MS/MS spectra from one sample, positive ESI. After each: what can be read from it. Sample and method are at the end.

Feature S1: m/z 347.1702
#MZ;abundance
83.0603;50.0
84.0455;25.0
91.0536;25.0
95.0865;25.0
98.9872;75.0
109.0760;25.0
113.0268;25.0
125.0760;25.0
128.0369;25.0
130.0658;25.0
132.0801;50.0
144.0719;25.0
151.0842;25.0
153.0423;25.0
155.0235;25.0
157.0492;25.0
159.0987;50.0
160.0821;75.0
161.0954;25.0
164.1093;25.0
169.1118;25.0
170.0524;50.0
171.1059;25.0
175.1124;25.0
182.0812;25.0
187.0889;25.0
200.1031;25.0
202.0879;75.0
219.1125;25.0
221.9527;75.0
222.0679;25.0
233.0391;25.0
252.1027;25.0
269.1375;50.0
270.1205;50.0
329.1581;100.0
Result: Low-mass fragments fit 95.0865 C7H11+, 84.0455 C4H6NO+. Retention time: 77 s.

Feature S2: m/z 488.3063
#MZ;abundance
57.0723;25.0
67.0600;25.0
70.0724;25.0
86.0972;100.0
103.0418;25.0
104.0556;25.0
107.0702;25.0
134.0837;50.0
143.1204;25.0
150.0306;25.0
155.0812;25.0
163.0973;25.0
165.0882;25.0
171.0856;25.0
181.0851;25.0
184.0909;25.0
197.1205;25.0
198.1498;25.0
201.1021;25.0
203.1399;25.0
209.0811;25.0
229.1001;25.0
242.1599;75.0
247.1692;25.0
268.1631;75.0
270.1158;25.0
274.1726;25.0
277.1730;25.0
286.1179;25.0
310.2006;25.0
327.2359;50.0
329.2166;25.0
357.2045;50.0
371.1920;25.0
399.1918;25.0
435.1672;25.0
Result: Low-mass fragments fit 143.1204 C7H15N2O+, 107.0702 C4H11O3+, 86.0972 C5H12N+. Retention time: 76 s.

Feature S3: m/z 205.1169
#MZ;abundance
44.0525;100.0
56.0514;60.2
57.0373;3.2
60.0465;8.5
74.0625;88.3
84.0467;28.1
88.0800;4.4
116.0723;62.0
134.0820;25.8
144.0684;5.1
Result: No annotation. Retention time: 76 s.

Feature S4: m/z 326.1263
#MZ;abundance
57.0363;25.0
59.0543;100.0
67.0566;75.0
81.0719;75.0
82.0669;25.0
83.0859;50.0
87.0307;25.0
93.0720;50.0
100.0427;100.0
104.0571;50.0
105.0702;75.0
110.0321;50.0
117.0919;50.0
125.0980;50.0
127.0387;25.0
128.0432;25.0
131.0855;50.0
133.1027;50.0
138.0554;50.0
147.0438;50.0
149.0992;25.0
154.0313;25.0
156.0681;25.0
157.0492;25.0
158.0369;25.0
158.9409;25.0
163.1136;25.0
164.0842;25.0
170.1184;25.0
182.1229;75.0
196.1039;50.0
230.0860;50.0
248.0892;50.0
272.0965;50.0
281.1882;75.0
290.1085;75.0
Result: Precursor loses 2 H2O to 290.1085, 3 H2O to 272.0965. Low-mass fragments fit 133.1027 C10H13+, 93.0720 C7H9+, 83.0859 C6H11+, 82.0669 C5H8N+, 81.0719 C6H9+. Retention time: 77 s.

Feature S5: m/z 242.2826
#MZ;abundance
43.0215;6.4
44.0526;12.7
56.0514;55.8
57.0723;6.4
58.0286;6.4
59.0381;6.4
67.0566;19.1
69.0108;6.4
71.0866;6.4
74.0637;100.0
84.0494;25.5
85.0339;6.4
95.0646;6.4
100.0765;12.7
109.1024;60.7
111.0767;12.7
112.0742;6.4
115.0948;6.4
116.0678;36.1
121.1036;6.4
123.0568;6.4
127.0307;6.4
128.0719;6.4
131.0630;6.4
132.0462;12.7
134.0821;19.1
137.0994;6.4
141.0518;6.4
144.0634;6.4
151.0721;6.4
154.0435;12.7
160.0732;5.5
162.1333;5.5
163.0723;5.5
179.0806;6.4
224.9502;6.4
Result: Unassigned. The spectrum may be mixed. Retention time: 78 s.

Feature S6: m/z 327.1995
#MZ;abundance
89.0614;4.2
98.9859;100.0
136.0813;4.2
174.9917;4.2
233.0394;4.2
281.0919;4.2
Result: Tentative composition C14H31O8+. Another ion of the same compound would help confirm this. Much of the strong signal is not assigned to this ion. Retention time: 79 s.

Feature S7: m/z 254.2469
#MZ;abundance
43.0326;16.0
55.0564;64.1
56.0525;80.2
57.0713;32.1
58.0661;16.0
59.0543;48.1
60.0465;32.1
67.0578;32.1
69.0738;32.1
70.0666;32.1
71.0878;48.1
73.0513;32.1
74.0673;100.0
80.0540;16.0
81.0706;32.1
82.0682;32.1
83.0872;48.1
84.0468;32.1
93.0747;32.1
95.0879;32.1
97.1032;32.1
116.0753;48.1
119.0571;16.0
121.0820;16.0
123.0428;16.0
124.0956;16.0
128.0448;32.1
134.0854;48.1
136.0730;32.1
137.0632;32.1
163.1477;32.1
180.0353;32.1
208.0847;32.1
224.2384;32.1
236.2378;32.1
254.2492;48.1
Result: Tentative composition C16H32NO+. Much of the strong signal is not assigned to this ion. Retention time: 77 s.

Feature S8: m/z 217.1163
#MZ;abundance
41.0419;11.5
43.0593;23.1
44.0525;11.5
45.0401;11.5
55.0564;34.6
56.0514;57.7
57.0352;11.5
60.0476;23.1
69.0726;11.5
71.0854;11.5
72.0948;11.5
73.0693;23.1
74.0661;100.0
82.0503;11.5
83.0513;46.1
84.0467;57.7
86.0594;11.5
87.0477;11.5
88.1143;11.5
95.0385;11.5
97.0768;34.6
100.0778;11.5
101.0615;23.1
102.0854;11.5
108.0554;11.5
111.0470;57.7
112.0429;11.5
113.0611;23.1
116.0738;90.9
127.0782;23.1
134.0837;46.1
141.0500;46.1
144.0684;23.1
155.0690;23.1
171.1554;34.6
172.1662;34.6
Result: Tentative composition C9H17N2O4+. Another ion of the same compound would help confirm this. Much of the strong signal is not assigned to this ion. Retention time: 77 s.

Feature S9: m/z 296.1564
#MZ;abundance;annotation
57.0713;8.2;C4H9+
59.0554;8.2;
81.0720;5.5;C6H9+
87.0479;5.5;
101.0631;5.5;
137.0453;5.5;
141.0085;8.2;
149.0239;22.8;C8H5O3+
164.0933;100.0;C6H14NO4+
178.0161;5.5;
227.0630;5.5;
Result: Likely formula C12H23N3O4 ([M+Na]+, ion C12H23N3NaO4+). Another ion of the same compound would help confirm this. Retention time: 79 s.

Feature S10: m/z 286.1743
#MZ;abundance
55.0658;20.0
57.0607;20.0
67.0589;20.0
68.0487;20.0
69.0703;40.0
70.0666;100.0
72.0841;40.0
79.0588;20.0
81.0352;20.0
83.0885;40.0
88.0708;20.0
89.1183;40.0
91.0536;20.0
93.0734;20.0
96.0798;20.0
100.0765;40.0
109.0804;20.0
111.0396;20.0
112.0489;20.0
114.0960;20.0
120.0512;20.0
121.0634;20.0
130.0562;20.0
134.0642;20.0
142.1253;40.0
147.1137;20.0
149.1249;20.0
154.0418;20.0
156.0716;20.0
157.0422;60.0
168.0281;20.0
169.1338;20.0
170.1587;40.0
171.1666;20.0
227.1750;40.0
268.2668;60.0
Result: Low-mass fragments fit 142.1253 C8H16NO+, 81.0352 C5H5O+, 70.0666 C4H8N+, 69.0703 C5H9+. Retention time: 78 s.

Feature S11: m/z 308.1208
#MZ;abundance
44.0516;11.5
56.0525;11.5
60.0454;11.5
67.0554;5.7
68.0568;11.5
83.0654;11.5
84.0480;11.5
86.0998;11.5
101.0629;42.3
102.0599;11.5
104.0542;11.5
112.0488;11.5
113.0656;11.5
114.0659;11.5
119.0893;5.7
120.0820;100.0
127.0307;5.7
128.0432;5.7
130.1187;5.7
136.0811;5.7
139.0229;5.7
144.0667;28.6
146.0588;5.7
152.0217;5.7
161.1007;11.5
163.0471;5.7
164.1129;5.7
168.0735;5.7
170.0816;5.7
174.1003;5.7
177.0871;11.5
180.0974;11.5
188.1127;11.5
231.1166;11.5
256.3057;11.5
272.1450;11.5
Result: Low-mass fragments fit 144.0667 C6H10NO3+, 120.0820 C8H10N+, 114.0659 C4H8N3O+, 67.0554 C5H7+, 60.0454 C2H6NO+. Ranked ion formulas (unconfirmed): C15H19FN3OS+ 0.46. Retention time: 76 s.

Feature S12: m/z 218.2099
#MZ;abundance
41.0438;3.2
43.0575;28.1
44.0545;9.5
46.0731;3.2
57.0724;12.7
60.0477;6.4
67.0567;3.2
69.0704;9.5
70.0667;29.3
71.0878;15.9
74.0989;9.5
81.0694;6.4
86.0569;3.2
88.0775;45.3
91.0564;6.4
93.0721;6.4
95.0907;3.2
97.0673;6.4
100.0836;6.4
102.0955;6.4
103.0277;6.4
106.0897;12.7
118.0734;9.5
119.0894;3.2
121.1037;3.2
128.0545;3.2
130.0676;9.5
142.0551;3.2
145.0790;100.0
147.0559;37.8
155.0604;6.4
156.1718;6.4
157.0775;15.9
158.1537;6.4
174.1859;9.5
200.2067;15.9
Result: Low-mass fragments fit 174.1859 C10H24NO+. Retention time: 79 s.

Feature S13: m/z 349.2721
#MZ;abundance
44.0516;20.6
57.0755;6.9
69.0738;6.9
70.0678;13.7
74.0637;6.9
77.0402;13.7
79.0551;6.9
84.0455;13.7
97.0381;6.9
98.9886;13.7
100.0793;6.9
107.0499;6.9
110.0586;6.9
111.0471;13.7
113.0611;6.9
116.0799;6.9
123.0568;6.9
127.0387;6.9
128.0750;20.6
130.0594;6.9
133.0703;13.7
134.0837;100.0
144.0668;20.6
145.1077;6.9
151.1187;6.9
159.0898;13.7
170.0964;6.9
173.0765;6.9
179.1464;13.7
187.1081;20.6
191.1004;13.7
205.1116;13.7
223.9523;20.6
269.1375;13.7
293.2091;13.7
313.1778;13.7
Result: Low-mass fragments fit 144.0668 C6H10NO3+, 84.0455 C4H6NO+, 79.0551 C6H7+. Retention time: 77 s.

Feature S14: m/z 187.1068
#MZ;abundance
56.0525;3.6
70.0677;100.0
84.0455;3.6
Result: Tentative composition C8H15N2O3+. This spectrum alone may not be enough to confirm it. Much of the strong signal is not assigned to this ion. Retention time: 76 s.

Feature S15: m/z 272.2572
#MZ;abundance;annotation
41.0428;7.3;
43.0593;7.3;
46.0320;12.2;
55.0574;59.4;
56.0514;56.0;C3H6N+
57.0723;41.4;
58.0318;12.2;
60.0443;9.7;C2H6NO+
67.0554;47.9;C5H7+
69.0726;88.4;
70.0677;7.3;
71.0889;9.7;
79.0563;36.9;C6H7+
81.0744;42.7;
82.0681;27.4;
83.0872;100.0;C6H11+
85.1026;9.7;C6H13+
86.0646;12.2;
93.0692;13.1;C7H9+
95.0878;31.0;C7H11+
96.0825;12.2;C6H10N+
97.1059;9.7;
100.1144;95.8;C6H14N+
107.0906;9.7;
111.0440;12.2;
114.0974;7.3;
121.1020;7.3;C9H13+
128.1068;66.6;C7H14NO+
135.1189;12.2;C10H15+
145.1347;9.7;
209.1644;9.7;
224.2383;74.0;C15H30N+
227.1770;42.4;
236.2376;31.1;C16H30N+
254.2513;55.5;C16H32NO+
272.2586;7.3;C16H34NO2+ (precursor)
Result: Likely formula C16H33NO2 ([M+H]+, ion C16H34NO2+). Retention time: 77 s.

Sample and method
Source: Haliotis discus hannai
MS platform: ABI Sciex 5600 TripleTOF
Study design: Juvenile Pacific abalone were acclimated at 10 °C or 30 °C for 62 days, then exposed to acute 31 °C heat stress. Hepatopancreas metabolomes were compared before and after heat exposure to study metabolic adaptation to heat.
Sample metadata: treatment: 31 °C acute heat for 3 hours; material: hepatopancreas; acclimation: 30 °C for 62 days; method: positive ion mode, HILIC; chromatography: HILIC; Acquity UPLC BEH Amide (100 x 2.1mm, 1.7µm)
Data set: Metabolomics Adaptation of Juvenile Pacific Abalone Haliotis discus hannai to Heat Stress
